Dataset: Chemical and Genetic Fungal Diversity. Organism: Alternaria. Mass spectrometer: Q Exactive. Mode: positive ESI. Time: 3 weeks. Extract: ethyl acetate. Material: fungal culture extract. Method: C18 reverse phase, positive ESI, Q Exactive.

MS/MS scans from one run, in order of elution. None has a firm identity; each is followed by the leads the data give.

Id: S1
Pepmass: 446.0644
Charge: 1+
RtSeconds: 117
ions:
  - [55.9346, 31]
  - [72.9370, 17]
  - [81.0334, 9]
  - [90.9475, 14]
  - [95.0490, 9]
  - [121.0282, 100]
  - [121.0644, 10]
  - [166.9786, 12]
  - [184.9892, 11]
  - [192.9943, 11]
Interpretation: Fragments with one fitting formula: 121.0644 C8H9O+, 95.0490 C6H7O+, 81.0334 C5H5O+.

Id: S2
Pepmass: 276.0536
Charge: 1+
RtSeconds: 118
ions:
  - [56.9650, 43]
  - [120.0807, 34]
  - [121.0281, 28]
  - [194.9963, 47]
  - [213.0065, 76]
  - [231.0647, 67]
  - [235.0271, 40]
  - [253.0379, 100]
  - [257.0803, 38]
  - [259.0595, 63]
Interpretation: Likely metal adduct ion. (p = 0.65)

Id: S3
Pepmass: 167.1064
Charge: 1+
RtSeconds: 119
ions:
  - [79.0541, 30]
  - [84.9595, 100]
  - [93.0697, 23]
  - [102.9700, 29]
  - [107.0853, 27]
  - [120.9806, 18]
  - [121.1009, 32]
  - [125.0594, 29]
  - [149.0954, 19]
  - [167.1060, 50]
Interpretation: Ion C10H15O2+, likely [M+H]+ of C10H14O2; structure open. (p = 0.75).
Peak assignments: 79.0541 = C6H7+ loss of C4H8O2; 93.0697 = C7H9+ loss of C3H6O2; 107.0853 = C8H11+ loss of C2H4O2; 121.1009 = C9H13+ loss of CH2O2; 125.0594 = C7H9O2+ loss of C3H6; 149.0954 = C10H13O+ loss of H2O; 167.1060 = C10H15O2+ (precursor)
Candidates for C10H14O2 [M+H]+, with the chance of each: Perillic acid, C=C(C)C1CC=C(C(=O)O)CC1, p=0.20; myrtenic acid, CC1(C)C2CC=C(C(=O)O)C1C2, p=0.06; none of these, p=0.74

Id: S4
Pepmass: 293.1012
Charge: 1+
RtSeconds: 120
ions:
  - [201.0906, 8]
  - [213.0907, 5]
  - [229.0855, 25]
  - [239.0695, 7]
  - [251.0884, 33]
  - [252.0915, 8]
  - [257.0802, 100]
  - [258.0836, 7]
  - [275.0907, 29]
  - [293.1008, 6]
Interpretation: Likely Altenuene, COc1cc(O)c2c(c1)C1=CC(O)C(O)CC1(C)OC2=O or a close isomer (C15H16O6, [M+H]+). (p = 0.76).
Peak assignments: 201.0906 = C13H13O2+ loss of C2H4O4; 213.0907 = C14H13O2+ loss of CH4O4; 229.0855 = C14H13O3+ loss of CH2O2 + H2O; 239.0695 = C15H11O3+ loss of 3 H2O; 257.0802 = C15H13O4+ loss of 2 H2O; 275.0907 = C15H15O5+ loss of H2O; 293.1008 = C15H17O6+ (precursor)
Candidates for C15H16O6 [M+H]+, with the chance of each: Altenuene, COc1cc(O)c2c(c1)C1=CC(O)C(O)CC1(C)OC2=O, p=0.48; none of these, p=0.52

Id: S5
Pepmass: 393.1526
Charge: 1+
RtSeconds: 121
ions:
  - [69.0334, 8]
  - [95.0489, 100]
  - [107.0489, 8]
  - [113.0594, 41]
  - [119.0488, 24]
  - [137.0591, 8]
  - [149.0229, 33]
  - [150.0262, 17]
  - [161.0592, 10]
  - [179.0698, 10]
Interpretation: Best ion formula, uncertain: C20H25O8+. (p = 0.81).
Peak assignments: 69.0334 = C4H5O+; 95.0489 = C6H7O+; 107.0489 = C7H7O+; 113.0594 = C6H9O2+; 119.0488 = C8H7O+; 137.0591 = C8H9O2+; 149.0229 = C8H5O3+; 161.0592 = C10H9O2+; 179.0698 = C10H11O3+
Candidates, with the chance of each: Vermiculine, CC(=O)CC1CCC(=O)C=CC(=O)OC(CC(C)=O)CCC(=O)C=CC(=O)O1 as [M+H]+, p=0.19; Diplopyrone, CC(O)C1C=CC2OC(=O)C=CC2O1 as [2M+H]+, p=0.10; Diplobifuranylone D, CC(O)C1C=CC(C2C=CC(=O)O2)O1 as [2M+H]+, p=0.03; none of these, p=0.68

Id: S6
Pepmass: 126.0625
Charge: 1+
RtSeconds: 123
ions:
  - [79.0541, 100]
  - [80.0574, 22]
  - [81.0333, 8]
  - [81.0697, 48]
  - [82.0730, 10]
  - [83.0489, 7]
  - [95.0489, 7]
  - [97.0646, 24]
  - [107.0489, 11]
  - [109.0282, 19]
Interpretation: Unknown.

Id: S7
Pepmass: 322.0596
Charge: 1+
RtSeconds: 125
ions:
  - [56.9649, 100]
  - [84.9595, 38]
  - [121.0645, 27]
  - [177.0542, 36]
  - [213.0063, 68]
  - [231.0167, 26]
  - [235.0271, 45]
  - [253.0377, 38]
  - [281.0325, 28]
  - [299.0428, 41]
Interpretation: Probably not a sample metabolite as such: calcium adduct ion, CaC13H16NO6+. (p = 0.72)

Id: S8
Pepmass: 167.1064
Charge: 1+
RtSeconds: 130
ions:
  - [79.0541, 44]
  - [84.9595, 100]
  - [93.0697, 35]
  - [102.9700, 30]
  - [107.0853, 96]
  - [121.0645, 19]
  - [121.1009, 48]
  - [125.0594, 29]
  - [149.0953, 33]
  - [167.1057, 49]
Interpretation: The ion is C10H15O2+. (p = 1.00).
Peak assignments: 79.0541 = C6H7+ loss of C4H8O2; 93.0697 = C7H9+ loss of C3H6O2; 107.0853 = C8H11+ loss of C2H4O2; 121.0645 = C8H9O+ loss of C2H6O; 121.1009 = C9H13+ loss of CH2O2; 125.0594 = C7H9O2+ loss of C3H6; 149.0953 = C10H13O+ loss of H2O; 167.1057 = C10H15O2+ (precursor)

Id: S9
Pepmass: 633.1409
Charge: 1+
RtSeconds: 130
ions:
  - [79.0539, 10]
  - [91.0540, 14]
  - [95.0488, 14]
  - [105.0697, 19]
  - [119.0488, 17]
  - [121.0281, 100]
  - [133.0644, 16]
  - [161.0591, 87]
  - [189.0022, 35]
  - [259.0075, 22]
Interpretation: Tentative formulas, best first: C27H30NaO16+ 0.67; C22H34O19P+ 0.21. If right, neutral C27H30O16, [M+Na]+. Assuming C27H30NaO16+: main product ions: 259.0075 C9H7O9+, 189.0022 C6H5O7+, 161.0591 C10H9O2+, 133.0644 C9H9O+, 121.0281 C7H5O2+, 119.0488 C8H7O+, 105.0697 C8H9+, 95.0488 C6H7O+, 91.0540 C7H7+, 79.0539 C6H7+.

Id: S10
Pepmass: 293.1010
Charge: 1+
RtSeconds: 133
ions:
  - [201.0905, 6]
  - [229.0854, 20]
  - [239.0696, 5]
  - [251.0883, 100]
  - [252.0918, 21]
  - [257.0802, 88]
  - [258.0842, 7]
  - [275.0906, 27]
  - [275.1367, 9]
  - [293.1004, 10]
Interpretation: The ion is C15H17O6+. (p = 1.00).
Peak assignments: 201.0905 = C13H13O2+ loss of C2H4O4; 229.0854 = C14H13O3+ loss of CH2O2 + H2O; 239.0696 = C15H11O3+ loss of 3 H2O; 257.0802 = C15H13O4+ loss of 2 H2O; 275.0906 = C15H15O5+ loss of H2O; 293.1004 = C15H17O6+ (precursor)

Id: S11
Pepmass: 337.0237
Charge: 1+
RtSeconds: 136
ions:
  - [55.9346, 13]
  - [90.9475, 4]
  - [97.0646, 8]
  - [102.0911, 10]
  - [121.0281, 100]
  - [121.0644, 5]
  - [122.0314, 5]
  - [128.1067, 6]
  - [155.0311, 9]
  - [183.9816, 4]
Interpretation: Fragments with one fitting formula: 128.1067 C7H14NO+, 102.0911 C5H12NO+, 97.0646 C6H9O+.

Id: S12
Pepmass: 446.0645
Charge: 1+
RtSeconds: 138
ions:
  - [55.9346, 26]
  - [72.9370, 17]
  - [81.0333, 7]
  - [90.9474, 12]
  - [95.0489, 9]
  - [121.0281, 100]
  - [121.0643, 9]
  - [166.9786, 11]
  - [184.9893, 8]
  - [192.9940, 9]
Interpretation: Fragments with one fitting formula: 121.0643 C8H9O+, 95.0489 C6H7O+, 81.0333 C5H5O+. Tentative formulas, best first: C19H16N3O8S+ 0.15.

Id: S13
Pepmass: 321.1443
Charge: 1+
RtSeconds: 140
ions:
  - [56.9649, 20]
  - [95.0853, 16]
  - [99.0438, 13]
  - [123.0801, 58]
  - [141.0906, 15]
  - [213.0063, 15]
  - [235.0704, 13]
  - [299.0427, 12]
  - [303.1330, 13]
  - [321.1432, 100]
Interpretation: Ion C16H21N2O5+, likely [M+H]+ of C16H20N2O5; structure open. This scan alone may not settle the call. (p = 0.72).
Peak assignments: 95.0853 = C7H11+; 99.0438 = C5H7O2+; 123.0801 = C8H11O+; 141.0906 = C8H13O2+; 235.0704 = C11H11N2O4+ loss of C5H10O; 303.1330 = C16H19N2O4+ loss of H2O; 321.1432 = C16H21N2O5+ (precursor)

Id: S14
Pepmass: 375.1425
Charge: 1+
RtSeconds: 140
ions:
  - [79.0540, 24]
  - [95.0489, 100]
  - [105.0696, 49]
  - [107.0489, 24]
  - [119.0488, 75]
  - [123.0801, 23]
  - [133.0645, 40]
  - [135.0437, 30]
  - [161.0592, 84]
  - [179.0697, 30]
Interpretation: Best ion formula, uncertain: C20H23O7+. (p = 0.81).
Peak assignments: 79.0540 = C6H7+; 95.0489 = C6H7O+; 105.0696 = C8H9+; 107.0489 = C7H7O+; 119.0488 = C8H7O+; 123.0801 = C8H11O+; 133.0645 = C9H9O+; 135.0437 = C8H7O2+; 161.0592 = C10H9O2+; 179.0697 = C10H11O3+

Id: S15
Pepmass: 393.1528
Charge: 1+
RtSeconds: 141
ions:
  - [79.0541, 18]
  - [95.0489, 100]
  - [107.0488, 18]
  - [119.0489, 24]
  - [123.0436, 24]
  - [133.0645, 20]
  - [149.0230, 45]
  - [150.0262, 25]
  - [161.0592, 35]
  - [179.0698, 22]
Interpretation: Best ion formula, uncertain: C20H25O8+. (p = 0.81).
Peak assignments: 79.0541 = C6H7+; 95.0489 = C6H7O+; 107.0488 = C7H7O+; 119.0489 = C8H7O+; 123.0436 = C7H7O2+; 133.0645 = C9H9O+; 149.0230 = C8H5O3+; 161.0592 = C10H9O2+; 179.0698 = C10H11O3+
Candidates, with the chance of each: Vermiculine, CC(=O)CC1CCC(=O)C=CC(=O)OC(CC(C)=O)CCC(=O)C=CC(=O)O1 as [M+H]+, p=0.19; Diplopyrone, CC(O)C1C=CC2OC(=O)C=CC2O1 as [2M+H]+, p=0.10; Diplobifuranylone D, CC(O)C1C=CC(C2C=CC(=O)O2)O1 as [2M+H]+, p=0.03; none of these, p=0.68

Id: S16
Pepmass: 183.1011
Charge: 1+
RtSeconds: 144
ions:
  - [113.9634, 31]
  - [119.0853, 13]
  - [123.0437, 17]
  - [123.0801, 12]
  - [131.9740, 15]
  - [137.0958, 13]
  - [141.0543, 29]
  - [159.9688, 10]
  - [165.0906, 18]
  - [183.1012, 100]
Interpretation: Ion C10H15O3+, likely [M+H]+ of C10H14O3; structure open. (p = 0.85).
Peak assignments: 119.0853 = C9H11+ loss of CH2O2 + H2O; 123.0437 = C7H7O2+ loss of C3H8O; 123.0801 = C8H11O+ loss of C2H4O2; 137.0958 = C9H13O+ loss of CH2O2; 141.0543 = C7H9O3+ loss of C3H6; 165.0906 = C10H13O2+ loss of H2O; 183.1012 = C10H15O3+ (precursor)

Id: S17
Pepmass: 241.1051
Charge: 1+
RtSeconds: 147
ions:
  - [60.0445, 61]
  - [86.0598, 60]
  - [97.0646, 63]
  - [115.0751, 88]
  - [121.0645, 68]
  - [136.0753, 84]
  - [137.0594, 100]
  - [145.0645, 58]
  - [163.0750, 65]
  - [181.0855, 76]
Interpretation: Fragments with one fitting formula: 137.0594 C8H9O2+, 136.0753 C8H10NO+, 121.0645 C8H9O+, 115.0751 C6H11O2+, 97.0646 C6H9O+, 86.0598 C4H8NO+, 60.0445 C2H6NO+. Often a marker: 136.0753 (tyrosine immonium); isomers are possible.

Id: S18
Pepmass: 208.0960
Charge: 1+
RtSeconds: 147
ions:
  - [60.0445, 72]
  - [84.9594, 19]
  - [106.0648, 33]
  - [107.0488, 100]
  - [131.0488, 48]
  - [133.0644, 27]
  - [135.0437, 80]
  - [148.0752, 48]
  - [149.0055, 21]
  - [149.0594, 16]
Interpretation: Tentatively 3-acetamido-3-phenylpropanoic acid, CC(=O)NC(CC(=O)O)c1ccccc1 (C11H13NO3, [M+H]+). This scan alone may not settle the call. (p = 0.65).
Peak assignments: 60.0445 = C2H6NO+; 106.0648 = C7H8N+; 107.0488 = C7H7O+; 131.0488 = C9H7O+ loss of C2H7NO2; 133.0644 = C9H9O+ loss of C2H5NO2; 135.0437 = C8H7O2+ loss of C3H7NO; 148.0752 = C9H10NO+ loss of C2H4O2; 149.0594 = C9H9O2+ loss of C2H5NO
Candidates for C11H13NO3 [M+H]+, with the chance of each: 3-acetamido-3-phenylpropanoic acid, CC(=O)NC(CC(=O)O)c1ccccc1, p=0.65; none of these, p=0.35

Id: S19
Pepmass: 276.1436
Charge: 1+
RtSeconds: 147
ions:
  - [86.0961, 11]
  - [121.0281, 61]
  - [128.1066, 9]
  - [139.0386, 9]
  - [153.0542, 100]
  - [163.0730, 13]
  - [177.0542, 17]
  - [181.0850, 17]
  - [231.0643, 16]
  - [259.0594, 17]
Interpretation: Probably not a sample metabolite as such: calcium adduct ion, CaC7H25N4O3Na+. (p = 0.50)

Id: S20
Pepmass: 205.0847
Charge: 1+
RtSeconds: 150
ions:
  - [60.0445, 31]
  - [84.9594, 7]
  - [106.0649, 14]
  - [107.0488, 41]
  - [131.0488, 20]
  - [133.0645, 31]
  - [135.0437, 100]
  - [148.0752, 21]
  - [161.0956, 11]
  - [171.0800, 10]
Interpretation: Best ion formula, uncertain: C12H13O3+. (p = 0.86).
Peak assignments: 107.0488 = C7H7O+ loss of C5H6O2; 131.0488 = C9H7O+ loss of C3H6O2; 133.0645 = C9H9O+ loss of C3H4O2; 135.0437 = C8H7O2+ loss of C4H6O; 161.0956 = C11H13O+ loss of CO2

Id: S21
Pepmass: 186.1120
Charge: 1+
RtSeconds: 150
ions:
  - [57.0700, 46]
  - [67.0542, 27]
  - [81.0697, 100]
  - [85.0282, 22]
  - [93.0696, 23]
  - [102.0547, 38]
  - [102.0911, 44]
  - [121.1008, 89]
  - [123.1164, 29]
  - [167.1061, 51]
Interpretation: Ion C9H16NO3+, likely [M+H]+ of C9H15NO3; structure open. This scan alone may not settle the call. (p = 0.77).
Peak assignments: 57.0700 = C4H9+; 67.0542 = C5H7+; 81.0697 = C6H9+; 85.0282 = C4H5O2+; 93.0696 = C7H9+ loss of C2H7NO3; 102.0547 = C4H8NO2+ loss of C5H8O; 102.0911 = C5H12NO+ loss of C4H4O2
Candidates for C9H15NO3 [M+H]+, with the chance of each: CC(=O)CC(=O)NC(=O)CC(C)C (in silico), p=0.06; 2-methyl-N-(3-oxobutanoyl)butanamide, CCC(C)C(=O)NC(=O)CC(C)=O, p=0.05; N-(3-oxobutanoyl)pentanamide, CCCCC(=O)NC(=O)CC(C)=O, p=0.04; none of these, p=0.85

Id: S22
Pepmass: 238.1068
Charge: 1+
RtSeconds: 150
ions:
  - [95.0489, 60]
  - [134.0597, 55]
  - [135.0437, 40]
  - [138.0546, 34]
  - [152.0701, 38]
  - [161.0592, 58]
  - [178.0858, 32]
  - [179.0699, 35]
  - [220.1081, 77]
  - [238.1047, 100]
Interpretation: Precursor loses C2H4O2 to 178.0858. Fragments with one fitting formula: 152.0701 C8H10NO2+, 138.0546 C7H8NO2+, 95.0489 C6H7O+.

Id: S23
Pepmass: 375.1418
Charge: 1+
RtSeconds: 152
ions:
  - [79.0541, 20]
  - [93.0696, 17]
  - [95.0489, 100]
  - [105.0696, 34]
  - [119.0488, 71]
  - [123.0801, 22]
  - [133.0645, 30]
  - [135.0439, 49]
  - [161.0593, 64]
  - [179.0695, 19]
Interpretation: Best ion formula, uncertain: C20H23O7+. (p = 0.81).
Peak assignments: 79.0541 = C6H7+; 93.0696 = C7H9+; 95.0489 = C6H7O+; 105.0696 = C8H9+; 119.0488 = C8H7O+; 123.0801 = C8H11O+; 133.0645 = C9H9O+; 135.0439 = C8H7O2+; 161.0593 = C10H9O2+; 179.0695 = C10H11O3+

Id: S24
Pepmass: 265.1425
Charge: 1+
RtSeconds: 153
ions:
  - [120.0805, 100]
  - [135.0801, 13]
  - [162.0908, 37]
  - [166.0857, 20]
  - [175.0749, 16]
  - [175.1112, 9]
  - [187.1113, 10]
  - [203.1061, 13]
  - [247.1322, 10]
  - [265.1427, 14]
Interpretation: Fragments with one fitting formula: 135.0801 C9H11O+, 120.0805 C8H10N+. Often a marker: 120.0805 (phenylalanine immonium); isomers are possible.

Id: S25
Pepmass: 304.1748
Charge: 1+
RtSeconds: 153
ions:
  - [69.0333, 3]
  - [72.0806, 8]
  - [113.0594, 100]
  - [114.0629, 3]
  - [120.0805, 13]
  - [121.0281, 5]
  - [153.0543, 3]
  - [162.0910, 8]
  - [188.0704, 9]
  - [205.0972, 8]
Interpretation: Tentatively C=C(C)C(=O)OCCOCCOCCOC(=O)C(=C)C (C14H22O6, [M+NH4]+). (p = 0.69).
Peak assignments: 113.0594 = C6H9O2+; 121.0281 = C7H5O2+; 162.0910 = C10H12NO+; 188.0704 = C11H10NO2+
Candidates for C14H22O6 [M+NH4]+, with the chance of each: C=C(C)C(=O)OCCOCCOCCOC(=O)C(=C)C, p=0.69; none of these, p=0.31

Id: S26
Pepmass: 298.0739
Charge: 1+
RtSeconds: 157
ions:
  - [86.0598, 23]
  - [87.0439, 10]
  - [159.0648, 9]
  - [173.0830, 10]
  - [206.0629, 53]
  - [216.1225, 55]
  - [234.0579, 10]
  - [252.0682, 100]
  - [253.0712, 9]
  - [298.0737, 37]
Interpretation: Best ion formula, uncertain: C13H16NO5S+. (p = 0.59).
Peak assignments: 86.0598 = C4H8NO+; 87.0439 = C4H7O2+; 159.0648 = C7H11O4+; 206.0629 = C11H12NOS+ loss of C2H4O4; 234.0579 = C12H12NO2S+ loss of CH2O2 + H2O; 252.0682 = C12H14NO3S+ loss of CH2O2; 298.0737 = C13H16NO5S+ (precursor)

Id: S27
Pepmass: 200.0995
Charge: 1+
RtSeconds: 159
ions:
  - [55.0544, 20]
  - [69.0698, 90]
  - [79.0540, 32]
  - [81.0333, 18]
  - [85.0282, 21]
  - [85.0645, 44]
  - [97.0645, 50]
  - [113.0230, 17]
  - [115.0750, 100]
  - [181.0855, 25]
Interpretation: Ion C10H15O4+, likely [M+H]+ of C10H14O4; structure open. The selected precursor is its M+1 isotope peak. (p = 0.89)

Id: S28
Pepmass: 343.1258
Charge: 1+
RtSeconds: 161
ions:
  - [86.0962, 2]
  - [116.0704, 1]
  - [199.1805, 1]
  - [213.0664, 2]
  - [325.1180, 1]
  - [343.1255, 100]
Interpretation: Ion C16H20N2NaO5+, likely [M+Na]+ of C16H20N2O5; structure open. This ion alone may not settle the call. (p = 0.78).
Peak assignments: 86.0962 = C5H12N+; 116.0704 = C5H10NO2+; 343.1255 = C16H20N2NaO5+ (precursor)

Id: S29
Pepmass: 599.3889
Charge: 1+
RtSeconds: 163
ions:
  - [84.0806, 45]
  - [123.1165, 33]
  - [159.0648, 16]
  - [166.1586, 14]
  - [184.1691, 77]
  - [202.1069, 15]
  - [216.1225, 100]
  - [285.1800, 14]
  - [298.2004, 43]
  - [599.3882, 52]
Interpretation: Best ion formula, uncertain: C31H55N2O9+. (p = 0.67).
Peak assignments: 84.0806 = C5H10N+; 123.1165 = C9H15+; 159.0648 = C7H11O4+; 166.1586 = C11H20N+; 184.1691 = C11H22NO+; 202.1069 = C9H16NO4+; 216.1225 = C10H18NO4+; 285.1800 = C14H25N2O4+; 298.2004 = C16H28NO4+; 599.3882 = C31H55N2O9+ (precursor)

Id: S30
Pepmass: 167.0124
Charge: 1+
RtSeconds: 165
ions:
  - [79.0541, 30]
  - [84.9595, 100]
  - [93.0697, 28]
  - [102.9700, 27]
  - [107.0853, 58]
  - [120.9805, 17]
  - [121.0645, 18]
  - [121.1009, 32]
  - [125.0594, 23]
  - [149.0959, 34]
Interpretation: Probably not a sample metabolite as such: calcium adduct ion, CaC5H7N2O2+. This scan alone may not settle the call. (p = 0.87)
